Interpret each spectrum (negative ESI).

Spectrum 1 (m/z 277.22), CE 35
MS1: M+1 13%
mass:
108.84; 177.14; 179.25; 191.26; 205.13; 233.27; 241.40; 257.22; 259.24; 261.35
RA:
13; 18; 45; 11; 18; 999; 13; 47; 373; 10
Ion formula probably C18H29O2-. Another ion of the same compound would help confirm this. It comes off at 87.2 min.

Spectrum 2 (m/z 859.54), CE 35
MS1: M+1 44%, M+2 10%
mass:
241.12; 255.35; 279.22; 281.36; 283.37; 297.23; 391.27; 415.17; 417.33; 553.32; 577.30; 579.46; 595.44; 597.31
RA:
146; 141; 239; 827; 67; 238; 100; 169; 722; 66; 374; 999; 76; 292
Ion formula probably C45H80O13P-. This spectrum alone may not be enough to confirm it. (p = 0.79). It comes off at 92.4 min.

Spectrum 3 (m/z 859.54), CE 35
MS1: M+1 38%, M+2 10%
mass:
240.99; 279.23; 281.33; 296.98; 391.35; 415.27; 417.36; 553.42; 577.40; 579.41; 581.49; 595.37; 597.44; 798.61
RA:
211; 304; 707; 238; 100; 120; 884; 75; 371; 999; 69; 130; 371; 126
Ion formula probably C45H80O13P-. This spectrum alone may not be enough to confirm it. (p = 0.69). It comes off at 93.4 min.

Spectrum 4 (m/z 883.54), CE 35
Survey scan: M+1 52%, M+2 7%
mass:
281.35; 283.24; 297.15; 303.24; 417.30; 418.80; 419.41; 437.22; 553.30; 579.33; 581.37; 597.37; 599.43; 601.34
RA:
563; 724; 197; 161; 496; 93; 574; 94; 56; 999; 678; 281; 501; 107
Ion formula probably C47H80O13P-. This spectrum alone may not be enough to confirm it. (p = 0.73). It comes off at 91.0 min.

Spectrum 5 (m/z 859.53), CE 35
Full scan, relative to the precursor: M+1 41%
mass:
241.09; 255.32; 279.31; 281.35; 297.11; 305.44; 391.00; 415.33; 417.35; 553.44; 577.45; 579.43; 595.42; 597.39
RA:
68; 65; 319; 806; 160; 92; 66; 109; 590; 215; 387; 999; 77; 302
Ion formula probably C45H80O13P-. This spectrum alone may not be enough to confirm it. (p = 0.82). It comes off at 84.1 min.

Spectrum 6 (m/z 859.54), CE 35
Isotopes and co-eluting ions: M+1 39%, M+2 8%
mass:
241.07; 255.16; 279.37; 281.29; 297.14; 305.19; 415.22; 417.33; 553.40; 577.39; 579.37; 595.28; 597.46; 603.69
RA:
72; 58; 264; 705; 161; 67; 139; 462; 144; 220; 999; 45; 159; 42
Ion formula probably C45H80O13P-. This spectrum alone may not be enough to confirm it. (p = 0.69). It comes off at 91.1 min.

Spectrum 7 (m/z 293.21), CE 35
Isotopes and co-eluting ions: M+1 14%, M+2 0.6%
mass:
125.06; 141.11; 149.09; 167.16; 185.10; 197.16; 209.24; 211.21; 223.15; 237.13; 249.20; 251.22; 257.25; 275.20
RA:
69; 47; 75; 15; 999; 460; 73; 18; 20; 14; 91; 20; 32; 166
Ion formula probably C18H29O3-. This spectrum alone may not be enough to confirm it. It comes off at 90.5 min.

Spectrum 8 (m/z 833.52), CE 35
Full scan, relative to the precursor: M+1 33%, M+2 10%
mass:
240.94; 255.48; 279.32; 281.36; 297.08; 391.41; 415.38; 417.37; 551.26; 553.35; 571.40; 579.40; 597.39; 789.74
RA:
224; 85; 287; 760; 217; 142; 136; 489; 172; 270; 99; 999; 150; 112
Ion formula probably C43H78O13P-. This spectrum alone may not be enough to confirm it. (p = 0.79). It comes off at 96.3 min.

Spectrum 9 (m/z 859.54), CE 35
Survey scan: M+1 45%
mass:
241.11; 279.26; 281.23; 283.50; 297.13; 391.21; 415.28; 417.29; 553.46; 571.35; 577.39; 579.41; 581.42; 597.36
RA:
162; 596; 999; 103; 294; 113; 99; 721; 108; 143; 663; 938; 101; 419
Ion formula probably C45H80O13P-. This spectrum alone may not be enough to confirm it. (p = 0.81). It comes off at 94.9 min.

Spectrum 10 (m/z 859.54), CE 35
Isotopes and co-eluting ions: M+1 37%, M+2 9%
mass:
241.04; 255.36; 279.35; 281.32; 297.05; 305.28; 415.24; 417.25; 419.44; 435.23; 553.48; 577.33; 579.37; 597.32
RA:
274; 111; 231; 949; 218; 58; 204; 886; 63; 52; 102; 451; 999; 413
Ion formula probably C45H80O13P-. This spectrum alone may not be enough to confirm it. (p = 0.81). It comes off at 93.9 min.

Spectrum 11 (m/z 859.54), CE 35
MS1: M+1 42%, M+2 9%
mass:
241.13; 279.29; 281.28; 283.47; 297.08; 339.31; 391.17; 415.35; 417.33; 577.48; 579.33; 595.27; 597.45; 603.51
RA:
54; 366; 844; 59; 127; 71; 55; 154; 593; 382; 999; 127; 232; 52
Ion formula probably C45H80O13P-. This spectrum alone may not be enough to confirm it. (p = 0.78). It comes off at 96.2 min.

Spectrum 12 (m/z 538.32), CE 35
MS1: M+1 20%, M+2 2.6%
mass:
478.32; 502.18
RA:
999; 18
Ion formula probably C25H49NO9P-. Another ion of the same compound would help confirm this. It comes off at 83.7 min.

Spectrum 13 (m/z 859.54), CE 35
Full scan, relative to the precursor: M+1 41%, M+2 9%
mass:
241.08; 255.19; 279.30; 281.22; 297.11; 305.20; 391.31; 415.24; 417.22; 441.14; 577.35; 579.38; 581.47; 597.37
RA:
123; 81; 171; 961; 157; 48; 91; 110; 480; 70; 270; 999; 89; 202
Ion formula probably C45H80O13P-. This spectrum alone may not be enough to confirm it. (p = 0.78). It comes off at 95.7 min.

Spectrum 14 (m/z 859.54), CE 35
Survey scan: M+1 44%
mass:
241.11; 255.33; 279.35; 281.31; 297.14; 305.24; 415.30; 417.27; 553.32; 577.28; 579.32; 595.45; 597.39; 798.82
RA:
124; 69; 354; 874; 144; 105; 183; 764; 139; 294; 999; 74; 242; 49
Ion formula probably C45H80O13P-. This spectrum alone may not be enough to confirm it. (p = 0.69). It comes off at 90.3 min.

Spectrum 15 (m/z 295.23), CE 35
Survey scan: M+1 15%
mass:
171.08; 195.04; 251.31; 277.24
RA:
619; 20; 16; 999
Ion formula probably C18H31O3-. A better scan would help confirm this. It comes off at 87.4 min.

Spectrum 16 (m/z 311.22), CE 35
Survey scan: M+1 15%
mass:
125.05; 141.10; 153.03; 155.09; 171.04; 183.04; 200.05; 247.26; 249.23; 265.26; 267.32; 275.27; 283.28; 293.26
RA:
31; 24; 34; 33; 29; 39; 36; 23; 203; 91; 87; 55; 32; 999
Ion formula probably C18H31O4-. This spectrum alone may not be enough to confirm it. It comes off at 84.0 min.

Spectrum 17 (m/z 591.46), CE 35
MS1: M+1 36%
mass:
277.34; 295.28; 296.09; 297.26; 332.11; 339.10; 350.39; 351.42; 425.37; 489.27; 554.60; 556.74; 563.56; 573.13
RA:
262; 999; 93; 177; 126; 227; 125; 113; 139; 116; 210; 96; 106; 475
Ion formula probably C36H63O6-. Another ion of the same compound would help confirm this. It comes off at 87.4 min.

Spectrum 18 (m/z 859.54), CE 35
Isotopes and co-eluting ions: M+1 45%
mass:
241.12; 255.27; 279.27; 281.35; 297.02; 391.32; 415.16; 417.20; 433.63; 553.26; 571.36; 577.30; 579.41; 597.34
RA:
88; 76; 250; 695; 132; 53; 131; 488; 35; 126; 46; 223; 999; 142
Ion formula probably C45H80O13P-. This spectrum alone may not be enough to confirm it. (p = 0.83). It comes off at 84.9 min.

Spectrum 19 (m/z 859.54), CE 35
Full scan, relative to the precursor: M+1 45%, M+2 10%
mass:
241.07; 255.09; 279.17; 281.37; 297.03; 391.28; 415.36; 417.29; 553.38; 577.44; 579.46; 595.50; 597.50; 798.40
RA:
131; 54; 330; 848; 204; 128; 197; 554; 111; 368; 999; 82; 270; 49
Ion formula probably C45H80O13P-. This spectrum alone may not be enough to confirm it. (p = 0.79). It comes off at 91.9 min.

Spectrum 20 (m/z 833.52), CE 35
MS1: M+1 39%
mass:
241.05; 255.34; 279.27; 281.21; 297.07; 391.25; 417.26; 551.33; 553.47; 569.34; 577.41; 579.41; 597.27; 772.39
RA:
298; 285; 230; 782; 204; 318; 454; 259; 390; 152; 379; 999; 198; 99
Ion formula probably C43H78O13P-. This spectrum alone may not be enough to confirm it. (p = 0.79). It comes off at 93.9 min.

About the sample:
Listed for the study as a whole: food metagenome, blank sample
Acquired on: LTQ-FT (Thermo Fisher Scientific)
Sample metadata: organism: food metagenome; food: Bread
Project: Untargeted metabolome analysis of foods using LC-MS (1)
